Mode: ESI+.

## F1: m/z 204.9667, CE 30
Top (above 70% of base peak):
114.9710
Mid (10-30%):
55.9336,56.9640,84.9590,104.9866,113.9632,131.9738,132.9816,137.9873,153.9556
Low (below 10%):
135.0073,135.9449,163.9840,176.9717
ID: Likely inorganic or metal-containing ion. Estimated probability 0.80.

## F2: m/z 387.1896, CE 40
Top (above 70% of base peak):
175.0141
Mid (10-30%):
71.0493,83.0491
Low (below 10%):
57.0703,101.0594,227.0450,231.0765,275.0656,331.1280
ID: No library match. Formula candidates: C19H28N2NaO5+, score 0.09. Small ions: 101.0594 C5H9O2+, 83.0491 C5H7O+, 71.0493 C4H7O+, 57.0703 C4H9+.

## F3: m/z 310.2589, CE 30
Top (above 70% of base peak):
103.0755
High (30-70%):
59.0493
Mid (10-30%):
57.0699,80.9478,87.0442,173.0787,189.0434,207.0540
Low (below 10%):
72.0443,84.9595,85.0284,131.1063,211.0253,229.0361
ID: Likely formula C15H32O5 ([M+NH4]+, ion C15H36NO5+). Estimated probability 0.86.
Annotated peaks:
  131.1063: C7H15O2+
  103.0755: C5H11O2+
  87.0442: C4H7O2+
  85.0284: C4H5O2+
  59.0493: C3H7O+
  57.0699: C4H9+

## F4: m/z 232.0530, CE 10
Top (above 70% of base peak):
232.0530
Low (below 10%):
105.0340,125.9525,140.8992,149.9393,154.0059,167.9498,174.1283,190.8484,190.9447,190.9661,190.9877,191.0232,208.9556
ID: [M+H]+ of C13H10ClNO; best candidate, uncertain: 2-Amino-5-chlorobenzophenone, Nc1ccc(Cl)cc1C(=O)c1ccccc1.

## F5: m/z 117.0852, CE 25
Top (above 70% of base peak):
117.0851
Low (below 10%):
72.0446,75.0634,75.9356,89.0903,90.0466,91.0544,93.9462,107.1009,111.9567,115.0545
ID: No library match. No confident formula. Mass differences fit CO to 89.0903.

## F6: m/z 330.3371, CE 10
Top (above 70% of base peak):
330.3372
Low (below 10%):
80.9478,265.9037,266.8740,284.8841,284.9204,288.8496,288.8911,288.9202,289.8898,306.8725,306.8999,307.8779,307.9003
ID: Best ion formula, uncertain: C20H44NO2+.

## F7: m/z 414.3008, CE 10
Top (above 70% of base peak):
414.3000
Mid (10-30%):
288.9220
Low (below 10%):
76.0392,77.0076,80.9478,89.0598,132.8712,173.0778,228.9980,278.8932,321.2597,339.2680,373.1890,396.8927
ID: Best ion formula, uncertain: C26H40NO3+. A better scan would help confirm this.

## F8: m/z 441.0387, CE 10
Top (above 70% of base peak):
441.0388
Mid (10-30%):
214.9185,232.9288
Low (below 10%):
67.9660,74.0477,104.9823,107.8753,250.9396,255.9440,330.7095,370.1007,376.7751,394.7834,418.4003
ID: Likely inorganic or metal-containing ion. Estimated probability 0.65.

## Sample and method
Species named by the depositors: Homo sapiens
Project: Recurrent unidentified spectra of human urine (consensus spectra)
